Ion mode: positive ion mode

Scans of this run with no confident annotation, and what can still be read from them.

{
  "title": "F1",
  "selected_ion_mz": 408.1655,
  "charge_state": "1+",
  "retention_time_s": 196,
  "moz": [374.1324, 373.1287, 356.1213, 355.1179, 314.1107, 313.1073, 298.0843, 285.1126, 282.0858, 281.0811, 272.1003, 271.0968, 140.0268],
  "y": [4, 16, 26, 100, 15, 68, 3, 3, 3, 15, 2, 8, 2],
  "ion": ["", "C20H21O7+ (H2O + NH3 lost)", "", "C20H19O6+ (2 H2O + NH3 lost)", "", "C18H17O5+ (C2H9NO3 lost)", "", "", "", "C17H13O4+", "", "C16H15O4+", ""]
}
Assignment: [M+NH4]+ of C20H22O8; best candidate, uncertain: COc1cc(CCC(=O)O)cc(-c2cc(CCC(=O)O)cc(OC)c2O)c1O. Likely class: Phenylpropanoic acids. Estimated probability 0.64.
Candidates for C20H22O8 [M+NH4]+, with the chance of each: 0.64 COc1cc(CCC(=O)O)cc(-c2cc(CCC(=O)O)cc(OC)c2O)c1O; 0.36 none of these

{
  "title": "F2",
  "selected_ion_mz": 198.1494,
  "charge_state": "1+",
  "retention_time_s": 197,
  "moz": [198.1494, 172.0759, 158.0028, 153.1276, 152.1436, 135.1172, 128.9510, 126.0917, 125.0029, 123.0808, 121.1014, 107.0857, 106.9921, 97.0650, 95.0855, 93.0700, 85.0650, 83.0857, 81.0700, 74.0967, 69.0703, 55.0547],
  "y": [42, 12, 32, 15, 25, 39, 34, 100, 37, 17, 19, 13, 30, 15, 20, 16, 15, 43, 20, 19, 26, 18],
  "ion": ["precursor", "", "", "C10H17O+ (CH3NO lost)", "C10H18N+ (CH2O2 lost)", "C10H15+ (CH5NO2 lost)", "", "C7H12NO+ (C4H8O lost)", "", "C8H11O+ (C3H9NO lost)", "C9H13+ (C2H7NO2 lost)", "C8H11+ (C3H9NO2 lost)", "", "C6H9O+", "C7H11+", "C7H9+", "C5H9O+", "C6H11+", "C6H9+", "C4H12N+", "C5H9+", "C4H7+"]
}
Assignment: Tentative composition C11H20NO2+. A better scan would help confirm this. Estimated probability 0.69.

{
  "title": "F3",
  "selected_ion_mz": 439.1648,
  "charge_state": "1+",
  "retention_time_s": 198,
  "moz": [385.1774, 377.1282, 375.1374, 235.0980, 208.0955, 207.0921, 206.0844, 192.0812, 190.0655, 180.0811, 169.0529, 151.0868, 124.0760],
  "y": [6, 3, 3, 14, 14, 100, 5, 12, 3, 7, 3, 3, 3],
  "ion": ["C22H21N6O+ (H3ClO lost)", "", "", "C14H11N4+", "", "C14H11N2+", "", "C14H10N+", "", "C13H10N+", "", "", ""]
}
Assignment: Tentatively CC(O)CCc1nc(Cl)c(CO)n1Cc1ccc(-c2ccccc2-c2nn[nH]n2)cc1 or a related isomer (C22H23ClN6O2, [M+H]+). Estimated probability 0.52.
Candidates for C22H23ClN6O2 [M+H]+, with the chance of each: 0.41 CC(O)CCc1nc(Cl)c(CO)n1Cc1ccc(-c2ccccc2-c2nn[nH]n2)cc1; 0.06 CCCC(O)c1nc(Cl)c(CO)n1Cc1ccc(-c2ccccc2-c2nn[nH]n2)cc1; 0.53 none of these

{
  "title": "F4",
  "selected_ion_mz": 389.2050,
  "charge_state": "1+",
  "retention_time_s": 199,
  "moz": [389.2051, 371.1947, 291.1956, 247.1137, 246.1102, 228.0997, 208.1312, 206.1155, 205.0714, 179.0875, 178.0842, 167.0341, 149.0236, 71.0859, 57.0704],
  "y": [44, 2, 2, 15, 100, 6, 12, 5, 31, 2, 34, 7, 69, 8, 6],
  "ion": ["precursor", "", "", "", "C12H17NNaO3+", "C12H15NNaO2+", "C10H19NNaO2+", "C10H17NNaO2+", "C9H12NNaO3+•", "", "C8H13NNaO2+", "C8H7O4+", "C8H5O3+", "C5H11+", "C4H9+"]
}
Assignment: Tentative composition C19H30N2NaO5+. Estimated probability 0.51.

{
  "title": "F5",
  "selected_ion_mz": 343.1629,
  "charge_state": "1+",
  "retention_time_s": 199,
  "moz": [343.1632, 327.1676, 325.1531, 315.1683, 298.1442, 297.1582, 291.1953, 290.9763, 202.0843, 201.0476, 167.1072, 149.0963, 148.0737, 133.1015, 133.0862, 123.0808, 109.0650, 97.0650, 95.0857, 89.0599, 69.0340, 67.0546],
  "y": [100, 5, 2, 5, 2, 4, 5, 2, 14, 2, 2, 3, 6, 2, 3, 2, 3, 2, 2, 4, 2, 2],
  "ion": ["precursor", "", "C17H22N2NaO3+ (H2O lost)", "C16H24N2NaO3+ (CO lost)", "", "C16H22N2NaO2+ (CH2O2 lost)", "", "", "C10H13NNaO2+", "", "C10H15O2+", "C10H13O+", "C7H11NNaO+", "C10H13+", "", "C8H11O+", "C7H9O+", "C6H9O+", "C7H11+", "", "C4H5O+", "C5H7+"]
}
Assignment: C17H24N2NaO4+; most likely C17H24N2O4 as [M+Na]+. No structure assigned. A better scan would help confirm this. Estimated probability 0.82.
Candidates for C17H24N2O4 [M+Na]+, with the chance of each: 0.22 COC(=O)C(Cc1ccccc1)NC(=O)C(CC(C)C)NC=O; 0.03 5-formamido-6-oxo-6-(4-phenylbutylamino)hexanoic acid, O=CNC(CCCC(=O)O)C(=O)NCCCCc1ccccc1; 0.75 none of these

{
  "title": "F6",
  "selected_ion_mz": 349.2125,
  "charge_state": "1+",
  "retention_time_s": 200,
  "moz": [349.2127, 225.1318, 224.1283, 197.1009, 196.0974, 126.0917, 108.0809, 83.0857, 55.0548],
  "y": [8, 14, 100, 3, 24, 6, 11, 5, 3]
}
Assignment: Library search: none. Formula candidates: C19H29N2O4+, score 0.87. If right, neutral C19H28N2O4, [M+H]+. If C19H29N2O4+: fragment formulas: 224.1283 C12H18NO3+, 196.0974 C10H14NO3+, 126.0917 C7H12NO+, 108.0809 C7H10N+, 83.0857 C6H11+.

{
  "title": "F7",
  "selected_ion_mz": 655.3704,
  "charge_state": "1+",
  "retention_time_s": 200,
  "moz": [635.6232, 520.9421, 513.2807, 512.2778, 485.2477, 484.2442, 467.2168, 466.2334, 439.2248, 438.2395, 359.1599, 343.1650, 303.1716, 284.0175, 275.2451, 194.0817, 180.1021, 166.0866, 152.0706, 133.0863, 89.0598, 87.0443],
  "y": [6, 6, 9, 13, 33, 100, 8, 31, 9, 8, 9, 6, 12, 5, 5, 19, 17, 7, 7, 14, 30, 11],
  "ion": ["", "", "", "", "", "C26H34N3O6+", "", "C26H32N3O5+", "C25H31N2O5+", "C25H32N3O4+", "C19H23N2O5+", "C19H23N2O4+", "C17H23N2O3+", "", "C13H31N4O2+", "C10H12NO3+", "C10H14NO2+", "C9H12NO2+", "C8H10NO2+", "", "", "C4H7O2+"]
}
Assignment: Tentative composition C35H51N4O8+. The call may need more than this one scan. Estimated probability 0.63.

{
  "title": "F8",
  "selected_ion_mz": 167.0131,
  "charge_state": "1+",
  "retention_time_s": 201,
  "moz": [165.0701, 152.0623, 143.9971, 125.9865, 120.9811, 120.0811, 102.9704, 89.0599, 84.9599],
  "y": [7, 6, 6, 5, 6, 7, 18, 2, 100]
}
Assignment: Likely inorganic or metal-containing ion. Estimated probability 0.80.

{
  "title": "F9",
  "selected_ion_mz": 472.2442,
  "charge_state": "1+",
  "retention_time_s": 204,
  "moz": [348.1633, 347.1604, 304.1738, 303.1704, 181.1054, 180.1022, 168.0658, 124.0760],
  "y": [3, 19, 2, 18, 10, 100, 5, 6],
  "ion": ["", "C18H23N2O5+", "", "C17H23N2O3+", "", "C10H14NO2+", "C8H10NO3+", "C7H10NO+"]
}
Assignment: C25H34N3O6+; most likely C25H33N3O6 as [M+H]+. No structure assigned. A better scan would help confirm this. Estimated probability 0.74.

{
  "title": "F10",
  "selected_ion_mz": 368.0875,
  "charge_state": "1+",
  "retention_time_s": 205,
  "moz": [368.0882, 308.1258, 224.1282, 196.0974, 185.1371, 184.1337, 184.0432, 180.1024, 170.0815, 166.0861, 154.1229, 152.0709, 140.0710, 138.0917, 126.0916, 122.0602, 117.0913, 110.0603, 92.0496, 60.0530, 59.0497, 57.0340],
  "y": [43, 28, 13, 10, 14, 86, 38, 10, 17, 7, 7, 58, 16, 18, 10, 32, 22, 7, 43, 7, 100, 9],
  "ion": ["precursor", "", "", "", "", "", "", "", "", "C9H12NO2+", "", "C8H10NO2+", "", "C8H12NO+", "C7H12NO+", "C7H8NO+", "C6H13O2+", "C6H8NO+", "C6H6N+", "", "C3H7O+", "C3H5O+"]
}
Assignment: [M+H]+ of C16H15F2N3O3S; best candidate, uncertain: Pantoprazole sulfide, COc1ccnc(CSc2nc3ccc(OC(F)F)cc3[nH]2)c1OC. Estimated probability 0.69.
Candidates for C16H15F2N3O3S [M+H]+, with the chance of each: 0.69 Pantoprazole sulfide, COc1ccnc(CSc2nc3ccc(OC(F)F)cc3[nH]2)c1OC; 0.31 none of these

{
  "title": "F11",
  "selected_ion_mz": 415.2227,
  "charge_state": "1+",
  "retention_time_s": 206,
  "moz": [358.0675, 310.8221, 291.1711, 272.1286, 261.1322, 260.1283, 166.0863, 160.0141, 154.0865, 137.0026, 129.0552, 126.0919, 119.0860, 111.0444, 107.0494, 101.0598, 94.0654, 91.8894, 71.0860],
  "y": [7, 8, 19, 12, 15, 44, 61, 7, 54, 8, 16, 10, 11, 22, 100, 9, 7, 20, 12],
  "ion": ["", "", "C16H23N2O3+", "C16H18NO3+", "", "C15H18NO3+", "C9H12NO2+", "", "C8H12NO2+", "", "C6H9O3+", "C7H12NO+", "C9H11+", "C6H7O2+", "C7H7O+", "C5H9O2+", "C6H8N+", "", "C5H11+"]
}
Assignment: C23H31N2O5+; most likely C23H30N2O5 as [M+H]+. No structure assigned. Estimated probability 0.76.

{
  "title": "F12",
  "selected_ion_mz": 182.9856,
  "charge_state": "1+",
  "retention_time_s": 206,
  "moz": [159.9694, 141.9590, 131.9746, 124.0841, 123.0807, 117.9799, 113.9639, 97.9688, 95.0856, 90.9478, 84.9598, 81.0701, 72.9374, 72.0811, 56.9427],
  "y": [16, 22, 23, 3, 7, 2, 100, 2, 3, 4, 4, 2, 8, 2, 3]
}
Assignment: Likely inorganic or metal-containing ion. Estimated probability 0.80.

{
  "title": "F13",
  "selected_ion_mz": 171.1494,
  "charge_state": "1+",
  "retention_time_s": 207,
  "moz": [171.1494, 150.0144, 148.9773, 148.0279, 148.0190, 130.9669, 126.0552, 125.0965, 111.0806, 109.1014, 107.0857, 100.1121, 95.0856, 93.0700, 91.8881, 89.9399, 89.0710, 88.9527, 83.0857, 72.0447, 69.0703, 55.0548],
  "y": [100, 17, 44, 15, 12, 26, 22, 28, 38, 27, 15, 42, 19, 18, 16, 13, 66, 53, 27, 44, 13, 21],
  "ion": ["precursor", "", "", "", "", "", "", "C8H13O+ (CH6N2 lost)", "C7H11O+ (C2H8N2 lost)", "C8H13+ (CH6N2O lost)", "C8H11+ (CH8N2O lost)", "C6H14N+ (C3H5NO lost)", "C7H11+ (C2H8N2O lost)", "C7H9+ (C2H10N2O lost)", "", "", "C3H9N2O+ (C6H10 lost)", "", "C6H11+ (C3H8N2O lost)", "C3H6NO+ (C6H13N lost)", "C5H9+", "C4H7+"]
}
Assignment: Tentative composition C9H19N2O+. Estimated probability 0.57.

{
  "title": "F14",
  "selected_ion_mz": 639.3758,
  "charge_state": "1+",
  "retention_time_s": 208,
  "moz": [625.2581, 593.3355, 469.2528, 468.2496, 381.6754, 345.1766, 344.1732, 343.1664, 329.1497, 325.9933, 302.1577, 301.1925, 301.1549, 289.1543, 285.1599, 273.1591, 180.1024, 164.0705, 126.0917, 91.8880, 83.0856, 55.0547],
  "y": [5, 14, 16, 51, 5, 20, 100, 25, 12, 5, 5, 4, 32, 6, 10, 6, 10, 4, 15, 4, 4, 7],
  "ion": ["", "C33H45N4O6+ (C2H6O lost)", "", "C26H34N3O5+", "", "", "C19H24N2O4+•", "C19H23N2O4+", "C18H21N2O4+", "", "", "C18H25N2O2+", "C17H21N2O3+", "C16H21N2O3+", "C17H21N2O2+", "", "C10H14NO2+", "C9H10NO2+", "C7H12NO+", "", "C6H11+", "C4H7+"]
}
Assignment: Tentative composition C35H51N4O7+. Likely class: Tetrapyrroles and derivatives. Estimated probability 0.77.

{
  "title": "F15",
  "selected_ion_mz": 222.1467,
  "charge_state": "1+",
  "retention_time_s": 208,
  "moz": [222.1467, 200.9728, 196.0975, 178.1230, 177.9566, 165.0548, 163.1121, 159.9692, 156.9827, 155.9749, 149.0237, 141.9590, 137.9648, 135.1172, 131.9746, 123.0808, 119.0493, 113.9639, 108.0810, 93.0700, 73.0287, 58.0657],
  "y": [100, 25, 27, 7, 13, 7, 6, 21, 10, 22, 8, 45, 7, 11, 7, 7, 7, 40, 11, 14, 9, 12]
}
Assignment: Likely inorganic or metal-containing ion. A better scan would help confirm this. Estimated probability 0.78.
